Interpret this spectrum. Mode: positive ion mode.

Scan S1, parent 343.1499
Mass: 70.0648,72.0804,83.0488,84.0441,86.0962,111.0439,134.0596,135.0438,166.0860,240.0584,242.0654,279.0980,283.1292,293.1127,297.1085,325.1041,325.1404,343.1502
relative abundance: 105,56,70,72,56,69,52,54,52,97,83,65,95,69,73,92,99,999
annotation: C4H8N+,C4H10N+,C5H7O+,C4H6NO+,C5H12N+,C6H7O2+,C8H8NO+,C8H7O2+,C9H12NO2+ (C6H11NO5 lost),-,C10H12NO6+ (C5H11NO lost),C13H15N2O5+ (C2H8O2 lost),C13H19N2O5+ (C2H4O2 lost),C14H17N2O5+ (CH6O2 lost),C13H17N2O6+ (C2H6O lost),-,-,C15H23N2O7+ precursor
Assignment: Ion formula probably C15H23N2O7+. Estimated probability 0.68. Retention 1.6 min.

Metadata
Mass spectrometer: Orbitrap Fusion Lumos
Study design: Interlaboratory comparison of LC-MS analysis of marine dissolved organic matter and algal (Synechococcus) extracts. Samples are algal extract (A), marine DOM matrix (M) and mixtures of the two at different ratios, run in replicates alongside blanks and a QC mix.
Material: marine dissolved organic matter
Method: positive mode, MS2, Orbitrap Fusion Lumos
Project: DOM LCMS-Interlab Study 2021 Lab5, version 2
